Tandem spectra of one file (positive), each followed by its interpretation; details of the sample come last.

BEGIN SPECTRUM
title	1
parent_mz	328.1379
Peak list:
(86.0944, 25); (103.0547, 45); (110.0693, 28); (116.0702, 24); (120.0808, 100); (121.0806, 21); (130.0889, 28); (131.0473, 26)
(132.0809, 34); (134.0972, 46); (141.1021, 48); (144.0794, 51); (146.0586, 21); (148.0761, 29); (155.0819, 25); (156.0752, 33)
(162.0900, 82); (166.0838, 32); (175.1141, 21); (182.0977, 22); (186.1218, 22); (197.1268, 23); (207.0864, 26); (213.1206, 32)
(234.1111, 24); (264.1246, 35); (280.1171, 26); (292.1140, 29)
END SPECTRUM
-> Ion formula probably C15H22NO7+. This scan alone may not settle the call. RT = 0.9 min.
Annotated peaks: 280.1171 C14H18NO5+ | 234.1111 C13H16NO3+ | 207.0864 C8H15O6+ | 162.0900 C10H12NO+ | 148.0761 C9H10NO+ | 146.0586 C9H8NO+ | 144.0794 C10H10N+ | 134.0972 C9H12N+ | 132.0809 C9H10N+ | 120.0808 C8H10N+ | 116.0702 C5H10NO2+ | 103.0547 C8H7+

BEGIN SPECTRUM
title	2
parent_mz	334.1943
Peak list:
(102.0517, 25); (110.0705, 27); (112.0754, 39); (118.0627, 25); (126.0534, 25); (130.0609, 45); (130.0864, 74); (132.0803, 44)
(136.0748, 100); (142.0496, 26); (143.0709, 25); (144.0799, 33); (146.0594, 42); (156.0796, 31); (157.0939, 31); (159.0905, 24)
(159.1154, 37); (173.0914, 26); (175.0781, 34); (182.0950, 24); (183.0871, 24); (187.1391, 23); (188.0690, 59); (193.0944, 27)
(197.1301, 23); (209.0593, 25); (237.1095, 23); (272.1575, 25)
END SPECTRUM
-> Low-mass fragments fit 142.0496 C6H8NO3+, 132.0803 C9H10N+. RT = 1.0 min

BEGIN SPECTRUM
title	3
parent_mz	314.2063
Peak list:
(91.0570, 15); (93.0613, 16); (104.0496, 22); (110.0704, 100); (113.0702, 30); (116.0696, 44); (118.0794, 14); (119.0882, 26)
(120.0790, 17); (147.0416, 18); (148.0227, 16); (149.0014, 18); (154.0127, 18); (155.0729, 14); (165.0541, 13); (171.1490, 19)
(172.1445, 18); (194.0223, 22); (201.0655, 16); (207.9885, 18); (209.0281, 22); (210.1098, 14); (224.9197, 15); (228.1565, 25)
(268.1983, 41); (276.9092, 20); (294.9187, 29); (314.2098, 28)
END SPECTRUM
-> Ion formula probably C15H28N3O4+. This spectrum alone may not be enough to confirm it. RT = 1.0 min

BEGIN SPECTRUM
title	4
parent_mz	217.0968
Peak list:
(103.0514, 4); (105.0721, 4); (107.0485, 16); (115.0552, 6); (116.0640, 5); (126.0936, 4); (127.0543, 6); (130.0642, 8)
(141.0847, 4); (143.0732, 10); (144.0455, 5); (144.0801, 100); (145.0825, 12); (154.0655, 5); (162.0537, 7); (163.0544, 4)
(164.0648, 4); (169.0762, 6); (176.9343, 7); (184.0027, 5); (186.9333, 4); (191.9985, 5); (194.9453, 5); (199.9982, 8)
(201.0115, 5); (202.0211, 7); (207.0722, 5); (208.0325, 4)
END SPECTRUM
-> Ion C12H13N2O2+, likely [M+H]+ of C12H12N2O2; structure open. RT = 1.5 min.
Annotated peaks: 169.0762 C11H9N2+ | 162.0537 C9H8NO2+ | 154.0655 C11H8N+ | 144.0801 C10H10N+ | 130.0642 C9H8N+ | 127.0543 C10H7+ | 115.0552 C9H7+ | 107.0485 C7H7O+

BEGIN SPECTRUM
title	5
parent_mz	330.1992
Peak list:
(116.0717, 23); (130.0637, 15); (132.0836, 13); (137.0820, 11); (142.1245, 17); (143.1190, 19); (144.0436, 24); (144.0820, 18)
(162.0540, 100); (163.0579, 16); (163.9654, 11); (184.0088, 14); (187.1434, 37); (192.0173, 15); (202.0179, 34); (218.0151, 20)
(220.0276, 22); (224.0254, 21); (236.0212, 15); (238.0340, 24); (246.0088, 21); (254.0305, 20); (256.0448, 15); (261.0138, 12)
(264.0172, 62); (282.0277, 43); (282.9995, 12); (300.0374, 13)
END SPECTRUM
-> Not annotated. RT = 1.8 min

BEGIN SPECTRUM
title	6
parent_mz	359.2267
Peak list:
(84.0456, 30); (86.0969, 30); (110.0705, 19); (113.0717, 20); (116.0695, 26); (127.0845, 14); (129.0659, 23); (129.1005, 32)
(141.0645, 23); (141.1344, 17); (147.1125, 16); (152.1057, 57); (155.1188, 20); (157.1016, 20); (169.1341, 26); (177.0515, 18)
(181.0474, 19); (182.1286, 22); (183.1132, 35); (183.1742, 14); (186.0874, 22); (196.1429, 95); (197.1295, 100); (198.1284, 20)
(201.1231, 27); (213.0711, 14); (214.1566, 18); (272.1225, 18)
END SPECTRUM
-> Ion C16H31N4O5+, likely [M+H]+ of C16H30N4O5; structure open. This scan alone may not settle the call. RT = 2.2 min.
Ranked candidates for C16H30N4O5 [M+H]+: 0.12 Gln-Leu-Val, CC(C)CC(NC(=O)C(N)CCC(N)=O)C(=O)NC(C(=O)O)C(C)C | 0.03 Gln-Ile-Val, CCC(C)C(NC(=O)C(N)CCC(N)=O)C(=O)NC(C(=O)O)C(C)C | 0.85 not listed
Annotated peaks: 272.1225 C11H18N3O5+ | 201.1231 C9H17N2O3+ | 198.1284 C14H16N+ | 197.1295 C10H17N2O2+ | 196.1429 C10H18N3O+ | 186.0874 C7H12N3O3+ | 183.1742 C12H23O+ | 183.1132 C9H15N2O2+ | 182.1286 C9H16N3O+ | 177.0515 C5H9N2O5+ | 169.1341 C9H17N2O+ | 157.1016 C12H13+ | 155.1188 C8H15N2O+ | 152.1057 C9H14NO+ | 147.1125 C6H15N2O2+ | 141.0645 C6H9N2O2+ | 129.0659 C5H9N2O2+ | 116.0695 C5H10NO2+ | 113.0717 C5H9N2O+ | 110.0705 C5H8N3+ | 86.0969 C5H12N+

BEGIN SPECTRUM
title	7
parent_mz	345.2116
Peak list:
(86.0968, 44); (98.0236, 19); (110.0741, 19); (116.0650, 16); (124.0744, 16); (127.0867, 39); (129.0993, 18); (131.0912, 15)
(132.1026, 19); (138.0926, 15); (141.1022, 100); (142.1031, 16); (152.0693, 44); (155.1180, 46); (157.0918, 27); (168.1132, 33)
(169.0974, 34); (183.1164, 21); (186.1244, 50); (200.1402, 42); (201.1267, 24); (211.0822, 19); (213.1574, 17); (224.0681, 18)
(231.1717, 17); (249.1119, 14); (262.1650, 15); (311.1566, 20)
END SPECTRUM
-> Ion C15H29N4O5+, likely [M+H]+ of C15H28N4O5; structure open. This scan alone may not settle the call. RT = 2.2 min.
Ranked candidates for C15H28N4O5 [M+H]+: 0.17 Asn-Val-Leu, CC(C)CC(NC(=O)C(NC(=O)C(N)CC(N)=O)C(C)C)C(=O)O | 0.05 Asn-Val-Ile, CCC(C)C(NC(=O)C(NC(=O)C(N)CC(N)=O)C(C)C)C(=O)O | 0.78 not listed
Annotated peaks: 262.1650 C12H24NO5+ | 213.1574 C11H21N2O2+ | 169.0974 C8H13N2O2+ | 168.1132 C8H14N3O+ | 155.1180 C8H15N2O+ | 152.0693 C8H10NO2+ | 141.1022 C7H13N2O+ | 132.1026 C6H14NO2+ | 131.0912 C4H11N4O+ | 127.0867 C6H11N2O+ | 124.0744 C7H10NO+ | 98.0236 C4H4NO2+ | 86.0968 C5H12N+

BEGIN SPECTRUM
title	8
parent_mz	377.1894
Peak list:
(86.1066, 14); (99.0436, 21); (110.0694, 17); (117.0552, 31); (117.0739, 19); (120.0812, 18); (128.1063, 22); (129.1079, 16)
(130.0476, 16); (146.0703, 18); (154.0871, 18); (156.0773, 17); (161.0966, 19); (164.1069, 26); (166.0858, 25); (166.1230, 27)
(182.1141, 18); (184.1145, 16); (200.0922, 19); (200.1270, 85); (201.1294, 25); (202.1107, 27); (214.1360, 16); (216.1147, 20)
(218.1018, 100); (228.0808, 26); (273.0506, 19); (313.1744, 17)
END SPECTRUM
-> Losses from the precursor: CH2O2 + H2O to 313.1744. Low-mass fragments fit 154.0871 C8H12NO2+, 120.0812 C8H10N+. RT = 2.3 min

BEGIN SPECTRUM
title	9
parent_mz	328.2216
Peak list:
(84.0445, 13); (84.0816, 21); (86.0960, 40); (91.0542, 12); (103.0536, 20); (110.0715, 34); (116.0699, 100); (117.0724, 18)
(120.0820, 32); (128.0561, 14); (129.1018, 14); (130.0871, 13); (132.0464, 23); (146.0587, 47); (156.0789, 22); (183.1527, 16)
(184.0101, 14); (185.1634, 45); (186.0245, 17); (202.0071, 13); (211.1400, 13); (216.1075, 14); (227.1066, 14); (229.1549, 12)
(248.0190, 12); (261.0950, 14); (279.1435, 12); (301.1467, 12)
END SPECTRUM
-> Ion C16H30N3O4+, likely [M+H]+ of C16H29N3O4; structure open. This scan alone may not settle the call. RT = 2.5 min.
Ranked candidates for C16H29N3O4 [M+H]+: 0.10 Ile-Val-Pro, CCC(C)C(N)C(=O)NC(C(=O)N1CCCC1C(=O)O)C(C)C | 0.09 Val-Ile-Pro, CCC(C)C(NC(=O)C(N)C(C)C)C(=O)N1CCCC1C(=O)O | 0.09 Leu-Val-Pro, CC(C)CC(N)C(=O)NC(C(=O)N1CCCC1C(=O)O)C(C)C | 0.06 Val-Leu-Pro, CC(C)CC(NC(=O)C(N)C(C)C)C(=O)N1CCCC1C(=O)O | 0.66 not listed
Annotated peaks: 229.1549 C11H21N2O3+ | 185.1634 C10H21N2O+ | 146.0587 C9H8NO+ | 130.0871 C6H12NO2+ | 129.1018 C6H13N2O+ | 116.0699 C5H10NO2+ | 110.0715 C5H8N3+ | 103.0536 C8H7+ | 91.0542 C7H7+ | 86.0960 C5H12N+ | 84.0816 C5H10N+ | 84.0445 C4H6NO+

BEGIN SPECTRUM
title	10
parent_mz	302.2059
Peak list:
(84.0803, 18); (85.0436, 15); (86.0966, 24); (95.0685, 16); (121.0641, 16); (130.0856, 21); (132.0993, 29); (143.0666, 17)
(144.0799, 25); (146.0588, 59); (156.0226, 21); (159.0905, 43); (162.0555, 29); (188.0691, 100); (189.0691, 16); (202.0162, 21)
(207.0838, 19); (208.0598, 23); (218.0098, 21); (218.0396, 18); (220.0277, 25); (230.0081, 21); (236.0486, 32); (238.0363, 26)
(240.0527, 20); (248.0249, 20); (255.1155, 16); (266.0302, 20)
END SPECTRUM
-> Ion formula probably C14H28N3O4+. This spectrum alone may not be enough to confirm it. Some main peaks are unassigned, so the spectrum may be mixed. RT = 2.5 min

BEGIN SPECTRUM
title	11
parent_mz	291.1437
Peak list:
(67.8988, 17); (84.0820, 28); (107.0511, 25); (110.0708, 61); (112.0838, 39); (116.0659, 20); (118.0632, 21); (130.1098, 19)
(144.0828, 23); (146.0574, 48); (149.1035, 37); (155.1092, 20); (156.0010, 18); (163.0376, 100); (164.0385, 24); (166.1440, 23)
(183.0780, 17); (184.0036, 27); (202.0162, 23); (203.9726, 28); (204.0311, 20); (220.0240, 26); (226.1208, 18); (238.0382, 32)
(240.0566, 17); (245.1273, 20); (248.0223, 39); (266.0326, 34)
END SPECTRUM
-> Ion formula probably C14H19N4O3+. This scan alone may not settle the call. RT = 2.6 min

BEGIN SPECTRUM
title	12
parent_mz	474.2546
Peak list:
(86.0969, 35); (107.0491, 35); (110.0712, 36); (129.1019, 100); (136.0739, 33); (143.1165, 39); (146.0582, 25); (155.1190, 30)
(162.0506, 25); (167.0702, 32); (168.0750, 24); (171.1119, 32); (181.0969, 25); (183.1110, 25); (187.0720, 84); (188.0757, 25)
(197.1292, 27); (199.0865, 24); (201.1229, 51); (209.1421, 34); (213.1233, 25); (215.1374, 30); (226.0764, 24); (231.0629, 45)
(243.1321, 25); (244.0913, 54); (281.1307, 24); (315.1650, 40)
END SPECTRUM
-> Low-mass fragments fit 86.0969 C5H12N+. RT = 2.7 min

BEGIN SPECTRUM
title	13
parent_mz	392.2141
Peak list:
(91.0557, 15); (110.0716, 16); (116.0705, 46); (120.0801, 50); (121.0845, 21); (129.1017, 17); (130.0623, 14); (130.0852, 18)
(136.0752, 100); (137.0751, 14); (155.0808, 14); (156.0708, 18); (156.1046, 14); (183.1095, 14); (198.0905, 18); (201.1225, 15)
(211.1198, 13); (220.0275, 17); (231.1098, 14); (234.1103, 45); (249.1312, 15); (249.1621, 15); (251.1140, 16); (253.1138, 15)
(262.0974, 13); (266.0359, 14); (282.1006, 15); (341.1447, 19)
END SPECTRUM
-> Low-mass fragments fit 120.0801 C8H10N+, 116.0705 C5H10NO2+. RT = 2.7 min

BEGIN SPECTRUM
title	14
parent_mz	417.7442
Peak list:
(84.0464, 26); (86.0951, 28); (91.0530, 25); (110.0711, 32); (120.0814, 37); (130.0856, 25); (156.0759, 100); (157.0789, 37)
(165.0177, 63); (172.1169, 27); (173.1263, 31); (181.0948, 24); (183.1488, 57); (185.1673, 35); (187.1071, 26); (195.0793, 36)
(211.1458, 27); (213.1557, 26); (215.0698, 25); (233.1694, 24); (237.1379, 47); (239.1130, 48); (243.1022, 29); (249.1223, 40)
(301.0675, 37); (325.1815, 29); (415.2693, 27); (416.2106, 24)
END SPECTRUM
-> Low-mass fragments fit 120.0814 C8H10N+, 86.0951 C5H12N+. RT = 3.1 min

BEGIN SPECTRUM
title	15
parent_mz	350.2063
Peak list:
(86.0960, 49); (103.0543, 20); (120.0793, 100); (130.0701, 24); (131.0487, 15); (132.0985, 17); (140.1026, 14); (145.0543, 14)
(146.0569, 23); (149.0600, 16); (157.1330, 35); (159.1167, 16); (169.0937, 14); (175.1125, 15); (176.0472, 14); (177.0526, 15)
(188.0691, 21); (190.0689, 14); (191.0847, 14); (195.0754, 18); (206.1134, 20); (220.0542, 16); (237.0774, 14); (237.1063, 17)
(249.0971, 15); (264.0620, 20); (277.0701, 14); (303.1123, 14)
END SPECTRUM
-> Low-mass fragments fit 159.1167 C12H15+, 103.0543 C8H7+, 86.0960 C5H12N+. RT = 3.4 min

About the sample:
Organism or sample type: Mus musculus
Instrument: maXis
This injection: treatment stage: Post-treatment; treatment: 3SL in drinking water; material: feces; method: C18 reverse phase, positive ESI LC-MS/MS; time: day after treatment: d18
